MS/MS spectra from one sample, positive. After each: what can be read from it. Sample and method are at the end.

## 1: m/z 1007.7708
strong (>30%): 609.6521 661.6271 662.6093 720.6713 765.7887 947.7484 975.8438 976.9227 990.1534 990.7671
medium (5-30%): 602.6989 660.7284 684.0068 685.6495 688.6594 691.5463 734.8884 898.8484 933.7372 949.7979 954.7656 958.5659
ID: Best ion formula, uncertain: C65H103N2O6+. Another ion of the same compound would help confirm this. RT = 4040 s

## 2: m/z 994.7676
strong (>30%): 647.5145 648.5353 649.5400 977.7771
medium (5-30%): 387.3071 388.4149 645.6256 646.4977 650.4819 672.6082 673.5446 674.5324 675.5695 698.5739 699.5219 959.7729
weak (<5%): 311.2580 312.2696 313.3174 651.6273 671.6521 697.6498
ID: Best ion formula, uncertain: C65H102NO6+. What was isolated is the M+2 isotope of that ion. RT = 4042 s

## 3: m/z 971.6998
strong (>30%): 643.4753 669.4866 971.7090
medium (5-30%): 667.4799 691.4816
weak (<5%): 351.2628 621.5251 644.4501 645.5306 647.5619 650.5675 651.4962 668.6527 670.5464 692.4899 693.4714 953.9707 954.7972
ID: Ion formula C63H96NaO6+; adduct and structure open. A better scan would help confirm this. RT = 4042 s

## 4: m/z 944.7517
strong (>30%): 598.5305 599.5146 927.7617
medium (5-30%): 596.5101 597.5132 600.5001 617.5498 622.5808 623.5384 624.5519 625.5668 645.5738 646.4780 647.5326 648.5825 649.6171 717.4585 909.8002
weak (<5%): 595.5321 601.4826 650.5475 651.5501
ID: Ion formula C61H100NO6+; adduct and structure open. Class: Glycerolipids. What was isolated is the M+2 isotope of that ion. RT = 4045 s

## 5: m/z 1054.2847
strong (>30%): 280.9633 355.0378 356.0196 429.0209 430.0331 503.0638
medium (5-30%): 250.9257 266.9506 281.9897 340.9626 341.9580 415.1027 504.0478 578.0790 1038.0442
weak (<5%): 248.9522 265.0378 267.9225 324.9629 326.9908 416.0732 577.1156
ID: Reads as siloxane background ion. A better scan would help confirm this. RT = 4045 s

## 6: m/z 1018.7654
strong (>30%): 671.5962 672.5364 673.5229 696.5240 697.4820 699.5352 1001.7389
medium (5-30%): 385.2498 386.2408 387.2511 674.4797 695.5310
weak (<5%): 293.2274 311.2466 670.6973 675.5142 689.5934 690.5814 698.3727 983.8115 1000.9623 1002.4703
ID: Best ion formula, uncertain: C67H102NO6+. What was isolated is the M+2 isotope of that ion. RT = 4045 s

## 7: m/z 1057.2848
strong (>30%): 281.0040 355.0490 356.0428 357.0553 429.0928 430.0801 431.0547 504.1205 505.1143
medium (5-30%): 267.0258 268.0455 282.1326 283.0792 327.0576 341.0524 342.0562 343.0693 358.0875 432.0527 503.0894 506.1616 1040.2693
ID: Reads as siloxane background ion. A better scan would help confirm this. RT = 4047 s

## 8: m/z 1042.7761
strong (>30%): 91.0536 [C7H7+] 93.0693 [C7H9+] 95.0848 [C7H11+] 105.0692 [C8H9+] 107.0848 [C8H11+] 117.0691 [C9H9+] 119.0847 [C9H11+] 121.1003 [C9H13+] 129.0690 [C10H9+] 131.0846 [C10H11+] 133.1001 [C10H13+] 143.0844 [C11H11+] 145.1000 [C11H13+] 159.1156 [C12H15+] 697.5120 [C47H69O4+]
medium (5-30%): 147.1156 [C11H15+] 157.0997 [C12H13+] 161.1313 [C12H17+] 171.1155 [C13H15+] 173.1308 [C13H17+] 185.1310 [C14H17+] 201.1622 [C15H21+]
ID: Ion C69H104NO6+, likely [M+NH4]+ of C69H100O6; structure open. RT = 4051 s

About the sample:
Organism or sample type: Mus musculus
Study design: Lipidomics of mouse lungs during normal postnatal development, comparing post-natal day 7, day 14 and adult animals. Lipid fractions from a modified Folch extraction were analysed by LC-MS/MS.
Strain: C57BL/6J
Method: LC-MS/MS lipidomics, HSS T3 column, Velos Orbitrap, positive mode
Material: lung
Title: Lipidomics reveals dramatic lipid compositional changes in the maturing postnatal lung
